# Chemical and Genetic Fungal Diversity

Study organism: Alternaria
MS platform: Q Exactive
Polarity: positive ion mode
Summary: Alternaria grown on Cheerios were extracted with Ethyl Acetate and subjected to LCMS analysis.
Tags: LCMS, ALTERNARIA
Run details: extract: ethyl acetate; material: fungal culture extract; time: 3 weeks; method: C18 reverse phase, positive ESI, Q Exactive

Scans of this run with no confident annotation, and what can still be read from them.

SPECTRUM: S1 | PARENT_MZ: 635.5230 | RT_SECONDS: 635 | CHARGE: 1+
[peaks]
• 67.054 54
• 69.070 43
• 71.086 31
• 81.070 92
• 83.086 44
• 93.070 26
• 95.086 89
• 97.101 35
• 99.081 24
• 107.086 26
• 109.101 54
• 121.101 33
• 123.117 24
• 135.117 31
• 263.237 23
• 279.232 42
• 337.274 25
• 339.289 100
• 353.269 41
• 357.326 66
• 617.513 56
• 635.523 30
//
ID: Best ion formula, uncertain: C39H71O6+.
Peak formulas, by exact mass: 635.523 = C39H71O6+ (precursor) | 617.513 = C39H69O5+ (H2O lost) | 353.269 = C21H37O4+ | 339.289 = C21H39O3+ | 337.274 = C21H37O3+ | 279.232 = C18H31O2+ | 263.237 = C18H31O+ | 135.117 = C10H15+ | 123.117 = C9H15+ | 121.101 = C9H13+ | 109.101 = C8H13+ | 107.086 = C8H11+ | 99.081 = C6H11O+ | 97.101 = C7H13+ | 95.086 = C7H11+ | 93.070 = C7H9+ | 83.086 = C6H11+ | 81.070 = C6H9+ | 71.086 = C5H11+ | 69.070 = C5H9+ | 67.054 = C5H7+

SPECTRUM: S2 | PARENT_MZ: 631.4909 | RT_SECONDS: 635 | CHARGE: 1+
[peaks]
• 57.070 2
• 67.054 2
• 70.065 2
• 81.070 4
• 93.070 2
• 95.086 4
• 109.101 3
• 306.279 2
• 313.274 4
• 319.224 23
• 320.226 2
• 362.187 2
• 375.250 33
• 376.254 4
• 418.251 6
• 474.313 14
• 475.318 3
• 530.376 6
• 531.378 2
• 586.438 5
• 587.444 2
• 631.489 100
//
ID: Likely formula C37H68O6 ([M+Na]+, ion C37H68NaO6+). Likely class: Glycerolipids.
Peak formulas, by exact mass: 631.489 = C37H68NaO6+ (precursor) | 375.250 = C21H36NaO4+ | 319.224 = C18H32NaO3+ | 313.274 = C19H37O3+ | 109.101 = C8H13+ | 95.086 = C7H11+ | 93.070 = C7H9+ | 81.070 = C6H9+ | 67.054 = C5H7+ | 57.070 = C4H9+

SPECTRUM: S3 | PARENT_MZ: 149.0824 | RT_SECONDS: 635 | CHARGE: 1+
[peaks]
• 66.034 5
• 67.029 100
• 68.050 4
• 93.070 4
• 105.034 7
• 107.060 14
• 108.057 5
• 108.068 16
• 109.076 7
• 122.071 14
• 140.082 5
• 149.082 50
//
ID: Likely formula C7H8N4 ([M+H]+, ion C7H9N4+).
Peak formulas, by exact mass: 149.082 = C7H9N4+ (precursor) | 122.071 = C6H8N3+ (HCN lost) | 109.076 = C6H9N2+ (CN2 lost) | 108.068 = C6H8N2+• | 108.057 = C5H6N3+ (C2H3N lost) | 107.060 = C6H7N2+ (CH2N2 lost) | 68.050 = C4H6N+ (C3H3N3 lost) | 67.029 = C3H3N2+ (C4H6N2 lost) | 66.034 = C4H4N+ (C3H5N3 lost)
Chance of each structure for C7H8N4 [M+H]+: (4,6-Dimethylpyrimidin-2-yl)cyanamide, Cc1cc(C)nc(NC#N)n1: 0.17 | (2,6-dimethylpyrimidin-4-yl)cyanamide, Cc1cc(NC#N)nc(C)n1: 0.10 | 5,7-dimethyl-[1,2,4]triazolo[1,5-a]pyrimidine, Cc1cc(C)n2ncnc2n1: 0.06 | not listed: 0.67

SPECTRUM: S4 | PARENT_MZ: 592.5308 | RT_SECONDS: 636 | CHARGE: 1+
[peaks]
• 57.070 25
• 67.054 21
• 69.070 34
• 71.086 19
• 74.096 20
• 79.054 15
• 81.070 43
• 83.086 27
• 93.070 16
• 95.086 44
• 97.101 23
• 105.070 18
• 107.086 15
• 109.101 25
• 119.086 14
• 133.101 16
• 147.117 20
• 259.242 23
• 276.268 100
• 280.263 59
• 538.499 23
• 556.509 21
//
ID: Best ion formula, uncertain: C37H70NO4+.
Peak formulas, by exact mass: 556.509 = C37H66NO2+ (2 H2O lost) | 538.499 = C37H64NO+ (3 H2O lost) | 280.263 = C18H34NO+ | 276.268 = C19H34N+ | 259.242 = C19H31+ | 147.117 = C11H15+ | 133.101 = C10H13+ | 119.086 = C9H11+ | 109.101 = C8H13+ | 107.086 = C8H11+ | 105.070 = C8H9+ | 97.101 = C7H13+ | 95.086 = C7H11+ | 93.070 = C7H9+ | 83.086 = C6H11+ | 81.070 = C6H9+ | 79.054 = C6H7+ | 74.096 = C4H12N+ | 71.086 = C5H11+ | 69.070 = C5H9+ | 67.054 = C5H7+ | 57.070 = C4H9+

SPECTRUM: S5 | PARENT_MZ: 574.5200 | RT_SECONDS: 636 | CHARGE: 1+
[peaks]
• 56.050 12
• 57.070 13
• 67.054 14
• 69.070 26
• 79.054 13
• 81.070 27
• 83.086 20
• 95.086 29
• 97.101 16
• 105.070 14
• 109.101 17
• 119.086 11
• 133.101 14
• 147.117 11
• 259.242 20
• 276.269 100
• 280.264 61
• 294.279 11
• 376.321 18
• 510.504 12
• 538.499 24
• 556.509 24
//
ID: Likely the lipid Cer 37:4;O2 (C37H67NO3, [M+H]+).
Peak formulas, by exact mass: 556.509 = C37H66NO2+ (H2O lost) | 538.499 = C37H64NO+ (2 H2O lost) | 510.504 = C36H64N+ (CH2O2 + H2O lost) | 376.321 = C24H42NO2+ (C13H26O lost) | 294.279 = C19H36NO+ | 280.264 = C18H34NO+ | 276.269 = C19H34N+ | 259.242 = C19H31+ | 147.117 = C11H15+ | 133.101 = C10H13+ | 119.086 = C9H11+ | 109.101 = C8H13+ | 105.070 = C8H9+ | 97.101 = C7H13+ | 95.086 = C7H11+ | 83.086 = C6H11+ | 81.070 = C6H9+ | 79.054 = C6H7+ | 69.070 = C5H9+ | 67.054 = C5H7+ | 57.070 = C4H9+ | 56.050 = C3H6N+

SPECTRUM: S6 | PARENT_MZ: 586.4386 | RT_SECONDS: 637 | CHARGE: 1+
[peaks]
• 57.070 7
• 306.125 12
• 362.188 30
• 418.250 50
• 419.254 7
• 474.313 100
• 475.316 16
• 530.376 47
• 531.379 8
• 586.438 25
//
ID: Likely formula C36H60NO3P ([M+H]+, ion C36H61NO3P+).
Peak formulas, by exact mass: 586.438 = C36H61NO3P+ (precursor) | 530.376 = C32H53NO3P+ (C4H8 lost) | 474.313 = C28H45NO3P+ (C8H16 lost) | 418.250 = C24H37NO3P+ (C12H24 lost) | 362.188 = C20H29NO3P+ | 306.125 = C16H21NO3P+ | 57.070 = C4H9+
Chance of each structure for C36H60NO3P [M+H]+: CCCCN(CCCC)P(=O)(Oc1ccc(C(C)(C)C)cc1C(C)(C)C)Oc1ccc(C(C)(C)C)cc1C(C)(C)C (in silico): 0.11 | CC(C)(C)c1cc(C(C)(C)C)c(OP(N)(=O)Oc2c(C(C)(C)C)cc(C(C)(C)C)cc2C(C)(C)C)c(C(C)(C)C)c1 (in silico): 0.03 | not listed: 0.86

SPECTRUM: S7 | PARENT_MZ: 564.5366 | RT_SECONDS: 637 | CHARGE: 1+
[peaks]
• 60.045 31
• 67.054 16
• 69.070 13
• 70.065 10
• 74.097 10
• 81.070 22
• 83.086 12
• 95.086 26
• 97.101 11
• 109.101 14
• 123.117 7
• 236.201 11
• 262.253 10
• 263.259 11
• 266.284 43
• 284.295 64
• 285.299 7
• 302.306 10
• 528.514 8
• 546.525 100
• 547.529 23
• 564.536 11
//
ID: Tentatively the lipid Cer 36:2;O2 (C36H69NO3, [M+H]+).
Peak formulas, by exact mass: 564.536 = C36H70NO3+ (precursor) | 546.525 = C36H68NO2+ (H2O lost) | 528.514 = C36H66NO+ (2 H2O lost) | 302.306 = C18H40NO2+ | 284.295 = C18H38NO+ | 266.284 = C18H36N+ | 262.253 = C18H32N+ | 236.201 = C15H26NO+ | 123.117 = C9H15+ | 109.101 = C8H13+ | 97.101 = C7H13+ | 95.086 = C7H11+ | 83.086 = C6H11+ | 81.070 = C6H9+ | 74.097 = C4H12N+ | 70.065 = C4H8N+ | 69.070 = C5H9+ | 67.054 = C5H7+ | 60.045 = C2H6NO+

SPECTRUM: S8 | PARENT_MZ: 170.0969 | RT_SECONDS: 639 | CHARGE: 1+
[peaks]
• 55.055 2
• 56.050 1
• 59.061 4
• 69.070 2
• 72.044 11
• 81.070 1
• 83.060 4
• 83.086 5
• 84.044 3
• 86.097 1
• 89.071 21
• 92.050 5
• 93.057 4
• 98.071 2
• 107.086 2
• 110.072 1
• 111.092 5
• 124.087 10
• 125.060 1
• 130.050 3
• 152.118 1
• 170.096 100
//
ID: Best ion formula, uncertain: C12H12N+.

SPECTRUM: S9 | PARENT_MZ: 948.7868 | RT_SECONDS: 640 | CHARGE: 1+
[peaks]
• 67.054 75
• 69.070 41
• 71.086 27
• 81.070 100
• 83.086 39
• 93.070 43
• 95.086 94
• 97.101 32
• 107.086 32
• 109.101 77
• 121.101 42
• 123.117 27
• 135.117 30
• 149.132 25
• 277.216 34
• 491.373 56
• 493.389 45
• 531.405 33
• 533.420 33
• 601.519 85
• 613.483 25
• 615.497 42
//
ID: Best ion formula, uncertain: C57H106NO9+.
Peak formulas, by exact mass: 615.497 = C39H67O5+ | 601.519 = C39H69O4+ | 533.420 = C33H57O5+ | 531.405 = C33H55O5+ | 493.389 = C30H53O5+ | 491.373 = C30H51O5+ | 277.216 = C18H29O2+ | 149.132 = C11H17+ | 135.117 = C10H15+ | 123.117 = C9H15+ | 121.101 = C9H13+ | 109.101 = C8H13+ | 107.086 = C8H11+ | 97.101 = C7H13+ | 95.086 = C7H11+ | 93.070 = C7H9+ | 83.086 = C6H11+ | 81.070 = C6H9+ | 71.086 = C5H11+ | 69.070 = C5H9+ | 67.054 = C5H7+

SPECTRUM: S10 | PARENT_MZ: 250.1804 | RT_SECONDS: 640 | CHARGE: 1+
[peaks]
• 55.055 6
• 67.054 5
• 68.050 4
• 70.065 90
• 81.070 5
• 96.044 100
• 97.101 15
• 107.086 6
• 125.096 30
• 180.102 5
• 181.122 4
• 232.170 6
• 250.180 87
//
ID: Tentatively 1-(2,3-dihydro-1H-pyrrol-1-yl)-2-methyldec-8-ene-1,3-dione, CC=CCCCCC(=O)C(C)C(=O)N1C=CCC1 (C15H23NO2, [M+H]+).
Peak formulas, by exact mass: 250.180 = C15H24NO2+ (precursor) | 232.170 = C15H22NO+ (H2O lost) | 181.122 = C11H17O2+ (C4H7N lost) | 180.102 = C10H14NO2+ (C5H10 lost) | 125.096 = C8H13O+ (C7H11NO lost) | 107.086 = C8H11+ (C7H13NO2 lost) | 97.101 = C7H13+ (C8H11NO2 lost) | 96.044 = C5H6NO+ (C10H18O lost) | 81.070 = C6H9+ (C9H15NO2 lost) | 70.065 = C4H8N+ (C11H16O2 lost) | 68.050 = C4H6N+ (C11H18O2 lost) | 67.054 = C5H7+ (C10H17NO2 lost) | 55.055 = C4H7+ (C11H17NO2 lost)
Chance of each structure for C15H23NO2 [M+H]+: 1-(2,3-dihydro-1H-pyrrol-1-yl)-2-methyldec-8-ene-1,3-dione, CC=CCCCCC(=O)C(C)C(=O)N1C=CCC1: 0.51 | not listed: 0.49

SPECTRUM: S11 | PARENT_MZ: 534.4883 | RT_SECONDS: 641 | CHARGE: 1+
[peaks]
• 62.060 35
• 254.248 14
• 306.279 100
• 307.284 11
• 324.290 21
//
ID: Likely formula C34H63NO3 ([M+H]+, ion C34H64NO3+). Likely class: Fatty Acyls.
Peak formulas, by exact mass: 324.290 = C20H38NO2+ | 306.279 = C20H36NO+ | 254.248 = C16H32NO+ | 62.060 = C2H8NO+
Chance of each structure for C34H63NO3 [M+H]+: CCCCCC=CCC=CCCCCCCCC(=O)NCCOC(=O)CCCCCCCCCCCCC (in silico): 0.17 | CCCCCC=CCC=CCCCCCCCC(=O)OCCNC(=O)CCCCCCCCCCCCC (in silico): 0.03 | not listed: 0.80

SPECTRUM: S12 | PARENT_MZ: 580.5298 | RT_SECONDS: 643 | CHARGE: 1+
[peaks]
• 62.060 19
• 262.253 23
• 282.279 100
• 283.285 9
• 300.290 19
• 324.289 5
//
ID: Likely formula C36H69NO4 ([M+H]+, ion C36H70NO4+).
Peak formulas, by exact mass: 324.289 = C20H38NO2+ | 300.290 = C18H38NO2+ | 282.279 = C18H36NO+ | 262.253 = C18H32N+ | 62.060 = C2H8NO+

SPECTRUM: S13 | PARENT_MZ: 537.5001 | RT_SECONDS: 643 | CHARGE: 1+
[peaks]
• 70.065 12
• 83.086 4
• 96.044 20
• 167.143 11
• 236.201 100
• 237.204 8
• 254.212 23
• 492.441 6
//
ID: Small ions: 167.143 C11H19O+, 96.044 C5H6NO+, 70.065 C4H8N+. Ranked ion formulas (unconfirmed): C33H65N2O3+, score 0.23. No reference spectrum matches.

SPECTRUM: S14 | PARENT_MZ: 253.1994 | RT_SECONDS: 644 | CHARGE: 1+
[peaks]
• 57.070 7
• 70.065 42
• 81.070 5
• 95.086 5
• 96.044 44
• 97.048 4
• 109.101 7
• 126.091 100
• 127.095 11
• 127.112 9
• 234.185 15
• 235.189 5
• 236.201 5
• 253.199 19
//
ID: The ion is C15H26NO2+. What was isolated is the M+1 isotope of that ion.

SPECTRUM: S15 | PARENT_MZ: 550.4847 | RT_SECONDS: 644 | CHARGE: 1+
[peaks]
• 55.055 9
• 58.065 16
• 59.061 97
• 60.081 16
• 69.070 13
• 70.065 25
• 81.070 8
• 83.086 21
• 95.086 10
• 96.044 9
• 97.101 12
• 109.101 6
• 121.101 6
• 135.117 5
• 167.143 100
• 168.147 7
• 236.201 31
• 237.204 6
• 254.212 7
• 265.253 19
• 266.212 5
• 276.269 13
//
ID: Best ion formula, uncertain: C34H64NO4+. A better scan would help confirm this.
Peak formulas, by exact mass: 276.269 = C19H34N+ | 266.212 = C16H28NO2+ | 265.253 = C18H33O+ | 254.212 = C15H28NO2+ | 236.201 = C15H26NO+ | 167.143 = C11H19O+ | 135.117 = C10H15+ | 121.101 = C9H13+ | 109.101 = C8H13+ | 97.101 = C7H13+ | 95.086 = C7H11+ | 83.086 = C6H11+ | 81.070 = C6H9+ | 69.070 = C5H9+ | 55.055 = C4H7+
